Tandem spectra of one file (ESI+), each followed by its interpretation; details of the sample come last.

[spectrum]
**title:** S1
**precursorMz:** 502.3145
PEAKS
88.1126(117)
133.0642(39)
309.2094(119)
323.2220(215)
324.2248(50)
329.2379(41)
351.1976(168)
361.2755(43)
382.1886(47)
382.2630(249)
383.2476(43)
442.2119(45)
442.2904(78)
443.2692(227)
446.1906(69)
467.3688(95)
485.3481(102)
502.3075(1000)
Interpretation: Neutral losses: C2H4O2 to 442.2904. By mass alone: 88.1126 C5H14N+. Observed at 3.1 min.

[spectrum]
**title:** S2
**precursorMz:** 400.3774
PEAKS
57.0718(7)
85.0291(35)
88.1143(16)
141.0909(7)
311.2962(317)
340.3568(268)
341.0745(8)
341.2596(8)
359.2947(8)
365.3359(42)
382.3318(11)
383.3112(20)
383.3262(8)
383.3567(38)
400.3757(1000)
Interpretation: Tentative composition C24H50NO3+. A better scan would help confirm this. Observed at 3.3 min.

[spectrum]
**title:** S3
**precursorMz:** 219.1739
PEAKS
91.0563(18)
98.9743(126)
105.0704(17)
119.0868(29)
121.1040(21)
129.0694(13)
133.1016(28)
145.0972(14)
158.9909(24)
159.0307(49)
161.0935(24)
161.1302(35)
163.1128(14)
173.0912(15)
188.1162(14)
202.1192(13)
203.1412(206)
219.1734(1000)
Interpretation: Ion formula C15H23O+; adduct and structure open. A better scan would help confirm this. Observed at 3.2 min.

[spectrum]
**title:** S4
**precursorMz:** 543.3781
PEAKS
59.0619(37)
149.0717(47)
261.1242(38)
336.2901(158) (C21H38NO2+)
413.3197(1000) (C23H45N2O2S+)
439.2028(171)
483.2153(22)
483.2276(41)
483.2646(22)
525.3697(514) (C29H53N2O4S+ (loss of H2O))
543.3835(541) (C29H55N2O5S+ precursor)
Interpretation: Tentative composition C29H55N2O5S+. Confidence 0.61. Observed at 3.3 min.
Structure candidates for C29H54N2O5S [M+H]+, most likely first: 0.15 CCCCCCCCC=CCCCCCCCC(=O)SCCNC(=O)CCNC(=O)C(O)C(C)(C)CO (in silico) | 0.85 not listed

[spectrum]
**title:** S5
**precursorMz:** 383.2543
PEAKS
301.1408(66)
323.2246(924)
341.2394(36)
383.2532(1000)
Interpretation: Tentative composition C20H40KO4+. Another ion of the same compound would help confirm this. Observed at 3.2 min.

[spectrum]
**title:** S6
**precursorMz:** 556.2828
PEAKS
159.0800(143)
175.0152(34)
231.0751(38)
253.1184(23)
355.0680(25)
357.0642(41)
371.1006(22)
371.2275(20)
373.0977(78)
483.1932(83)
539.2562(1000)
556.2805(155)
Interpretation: Formula candidates: C24H43N3NaO10+, score 0.65. If right, neutral C24H43N3O10, [M+Na]+. If C24H43N3NaO10+: fragments: 539.2562 C24H40N2NaO10+, 483.1932 C20H32N2NaO10+, 159.0800 C11H11O+. Neutral losses: NH3 to 539.2562. Observed at 3.0 min.

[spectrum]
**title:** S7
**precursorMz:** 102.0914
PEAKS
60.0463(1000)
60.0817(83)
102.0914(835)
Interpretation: Tentative composition C5H12NO+. Observed at 3.2 min.

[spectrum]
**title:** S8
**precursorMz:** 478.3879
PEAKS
59.0609(22)
88.1124(749) (C5H14N+)
167.9922(36)
281.0538(23)
337.2728(37) (C21H37O3+)
355.0669(18)
371.1068(20)
419.2768(16)
443.3221(31)
443.3551(27)
460.2294(30)
460.3469(28)
461.3769(19)
478.3889(1000) (C29H52NO4+ precursor)
Interpretation: Ion formula C29H52NO4+; adduct and structure open. A better scan would help confirm this. Confidence 0.95. Observed at 2.9 min.

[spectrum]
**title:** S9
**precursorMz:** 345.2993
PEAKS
57.0714(52)
71.0872(47)
81.0714(38)
85.1017(39)
95.0854(55) (C7H11+)
97.0985(27)
109.1001(40) (C8H13+)
123.1131(29)
137.1319(35)
253.2520(258) (C17H33O+ (loss of C3H8O3))
262.9794(27)
271.2621(60) (C17H35O2+ (loss of C3H6O2))
285.1672(58)
327.2887(1000) (C20H39O3+ (loss of H2O))
328.0800(121)
345.3003(355) (C20H41O4+ precursor)
Interpretation: A weak lead: MG 17:0, C20H40O4, [M+H]+. Confidence 0.62. Observed at 3.2 min.

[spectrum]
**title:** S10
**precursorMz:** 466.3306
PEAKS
155.0103(19) (C3H8O5P+)
294.3145(214) (C20H40N+)
312.3252(120) (C20H42NO+)
323.2224(27)
324.2287(59) (C15H35NO4P+)
365.2867(12)
384.2464(20)
392.2870(20)
393.0651(12)
405.2333(47)
406.2312(198)
413.3386(13)
431.2579(35)
431.2744(14)
448.3214(91)
449.0984(21)
449.3793(21)
466.3292(1000) (C23H49NO6P+ precursor)
Interpretation: A weak lead: LPE O-18:1, C23H48NO6P, [M+H]+. Confidence 0.56. Observed at 3.3 min.

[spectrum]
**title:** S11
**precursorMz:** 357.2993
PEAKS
59.0612(40)
69.0726(45)
88.1130(42)
95.0859(59) (C7H11+)
107.0850(41) (C8H11+)
121.1019(111) (C9H13+)
135.1144(92)
149.1351(40)
247.2425(283) (C18H31+)
256.9619(84)
265.2534(524) (C18H33O+ (loss of C3H8O3))
283.2645(109)
339.2895(657) (C21H39O3+ (loss of H2O))
340.2438(37)
340.3420(114)
340.3634(48)
341.1019(95)
357.2989(1000) (C21H41O4+ precursor)
Interpretation: Likely formula C21H40O4 ([M+H]+, ion C21H41O4+). A better scan would help confirm this. Confidence 0.83. Observed at 2.9 min.

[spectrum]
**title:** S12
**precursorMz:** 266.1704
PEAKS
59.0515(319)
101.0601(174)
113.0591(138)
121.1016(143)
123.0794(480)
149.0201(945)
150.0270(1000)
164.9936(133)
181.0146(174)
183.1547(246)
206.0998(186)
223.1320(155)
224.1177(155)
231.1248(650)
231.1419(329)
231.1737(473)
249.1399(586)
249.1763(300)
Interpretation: By mass alone: 121.1016 C9H13+, 101.0601 C5H9O2+. Observed at 3.3 min.

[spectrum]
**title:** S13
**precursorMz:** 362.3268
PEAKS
57.0725(52)
71.0867(53)
81.0709(31)
83.0861(27)
85.1022(39)
95.0858(56) (C7H11+)
97.1015(30)
109.1008(39)
123.1162(33)
137.1315(22)
235.2405(31)
253.2518(353) (C17H33O+)
271.2624(96) (C17H35O2+ (loss of C3H9NO2))
327.2884(1000) (C20H39O3+ (loss of H2O + NH3))
345.2992(507) (C20H41O4+ (loss of NH3))
362.3260(172) (C20H44NO4+ precursor)
Interpretation: Probably MG 17:0, C20H40O4, as [M+NH4]+. Confidence 0.83. Observed at 3.2 min.

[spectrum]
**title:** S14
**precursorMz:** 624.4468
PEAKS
165.0892(216)
184.0798(30)
193.1461(12)
193.1592(14)
233.1399(18)
280.2617(37) (C18H34NO+)
317.1289(39)
318.1125(47)
431.3887(516) (C29H51O2+)
564.1765(28)
565.3185(77)
583.9518(28)
588.2579(21)
607.3817(36)
607.4255(143)
624.4481(1000) (C35H62NO8+ precursor)
Interpretation: Likely formula C35H58O8 ([M+NH4]+, ion C35H62NO8+). Class: Prenol lipids. A better scan would help confirm this. Confidence 0.93. Observed at 3.2 min.
Structure candidates for C35H58O8 [M+NH4]+, most likely first: 0.19 Cc1c(C)c2c(c(C)c1OC1OC(C(=O)O)C(O)C(O)C1O)CCC(C)(CCCC(C)CCCC(C)CCCC(C)C)O2 (in silico) | 0.81 not listed

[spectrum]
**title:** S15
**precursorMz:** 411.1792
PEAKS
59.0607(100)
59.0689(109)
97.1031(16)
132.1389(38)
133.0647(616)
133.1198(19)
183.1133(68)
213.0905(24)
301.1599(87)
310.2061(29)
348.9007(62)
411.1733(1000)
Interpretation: By mass alone: 132.1389 C7H18NO+, 59.0607 C2H7N2+. Observed at 2.8 min.

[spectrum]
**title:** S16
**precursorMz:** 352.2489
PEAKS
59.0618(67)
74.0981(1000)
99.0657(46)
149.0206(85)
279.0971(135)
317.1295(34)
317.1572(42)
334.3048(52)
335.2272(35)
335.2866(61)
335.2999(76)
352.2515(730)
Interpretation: Ion formula C20H34NO4+; adduct and structure open. A better scan would help confirm this. Observed at 3.2 min.

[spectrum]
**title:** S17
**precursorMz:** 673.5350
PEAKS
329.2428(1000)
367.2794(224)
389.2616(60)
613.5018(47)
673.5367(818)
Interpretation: Formula candidates: C37H73N2O8+, score 0.24. Observed at 3.3 min.

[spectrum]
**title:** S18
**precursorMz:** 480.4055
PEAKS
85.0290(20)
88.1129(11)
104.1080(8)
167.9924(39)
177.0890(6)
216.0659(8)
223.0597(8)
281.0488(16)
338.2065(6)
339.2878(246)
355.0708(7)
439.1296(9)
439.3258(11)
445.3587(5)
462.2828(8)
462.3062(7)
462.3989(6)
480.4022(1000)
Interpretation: Formula candidates: C29H54NO4+, score 0.84. If right, neutral C29H53NO4, [M+H]+. If C29H54NO4+: fragments: 339.2878 C21H39O3+, 85.0290 C4H5O2+. Observed at 2.9 min.

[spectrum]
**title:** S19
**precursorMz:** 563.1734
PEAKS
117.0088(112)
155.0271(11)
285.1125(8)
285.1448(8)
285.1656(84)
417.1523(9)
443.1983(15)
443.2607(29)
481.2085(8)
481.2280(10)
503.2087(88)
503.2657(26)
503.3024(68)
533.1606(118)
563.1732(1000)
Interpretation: Tentative composition C25H32NaO13+. Observed at 3.3 min.

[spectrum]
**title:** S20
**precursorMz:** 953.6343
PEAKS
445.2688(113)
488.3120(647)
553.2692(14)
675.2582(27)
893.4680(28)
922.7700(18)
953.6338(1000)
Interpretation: A weak lead: LPE O-18:1, C23H48NO6P, [2M+Na]+. Another ion of the same compound would help confirm this. Confidence 0.59. Observed at 3.0 min.

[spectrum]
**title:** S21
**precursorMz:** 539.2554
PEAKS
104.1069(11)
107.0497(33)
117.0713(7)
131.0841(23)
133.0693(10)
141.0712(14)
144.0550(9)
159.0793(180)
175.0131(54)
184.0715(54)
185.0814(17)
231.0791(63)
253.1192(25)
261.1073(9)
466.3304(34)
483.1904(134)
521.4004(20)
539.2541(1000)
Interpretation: Neutral losses: C4H8 to 483.1904. By mass alone: 107.0497 C7H7O+, 104.1069 C5H14NO+. Observed at 3.0 min.

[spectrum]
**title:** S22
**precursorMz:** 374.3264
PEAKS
67.0571(29)
69.0730(35)
81.0713(37)
88.1148(29)
95.0875(41)
121.1019(65)
135.1142(91)
149.1335(53)
163.1470(31)
165.1659(39)
177.1666(30)
247.2437(238)
265.2509(665) (C18H33O+)
283.2568(93)
326.3419(103)
339.2897(777) (C21H39O3+ (loss of H2O + NH3))
357.2998(1000) (C21H41O4+ (loss of NH3))
374.3245(304) (C21H44NO4+ precursor)
Interpretation: Tentative composition C21H44NO4+. Another ion of the same compound would help confirm this. Confidence 0.89. Observed at 2.9 min.

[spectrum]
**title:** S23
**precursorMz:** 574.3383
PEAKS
149.0224(419) (C8H5O3+)
205.0854(331) (C12H13O3+)
279.1587(1000) (C16H23O4+)
296.1838(36)
492.3452(30)
574.3414(172) (C32H48NO8+ precursor)
Interpretation: Tentative composition C32H48NO8+. Another ion of the same compound would help confirm this. Confidence 0.80. Observed at 2.9 min.

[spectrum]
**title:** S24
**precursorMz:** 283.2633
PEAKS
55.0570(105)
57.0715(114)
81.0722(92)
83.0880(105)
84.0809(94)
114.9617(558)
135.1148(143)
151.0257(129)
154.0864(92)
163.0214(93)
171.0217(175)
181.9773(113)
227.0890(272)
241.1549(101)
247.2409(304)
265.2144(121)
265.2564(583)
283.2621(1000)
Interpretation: Neutral losses: 2 H2O to 247.2409. Observed at 3.0 min.

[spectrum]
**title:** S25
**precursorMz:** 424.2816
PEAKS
133.0873(24)
177.1101(16)
222.1259(19)
237.1490(275) (C14H21O3+)
239.1504(96) (C13H21NO3+•)
265.1508(18)
266.1501(91)
308.2986(69)
323.2231(250) (C22H29NO+•)
337.2648(20)
341.2312(14)
364.2435(17)
383.2469(45)
389.3074(29)
407.3300(96)
407.3495(23)
422.2608(63)
424.2835(1000) (C27H38NO3+ precursor)
Interpretation: Tentative composition C27H38NO3+. A better scan would help confirm this. Confidence 0.66. Observed at 3.1 min.

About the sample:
Organism or sample type: Mus musculus
Study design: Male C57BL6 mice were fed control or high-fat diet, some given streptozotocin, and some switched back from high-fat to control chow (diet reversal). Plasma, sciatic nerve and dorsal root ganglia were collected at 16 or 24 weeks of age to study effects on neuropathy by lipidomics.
Run details: strain: C57BL/6; material: sciatic nerve; treatment: high-fat diet plus streptozotocin, diet reversed to control; time: 24 weeks of age
Study: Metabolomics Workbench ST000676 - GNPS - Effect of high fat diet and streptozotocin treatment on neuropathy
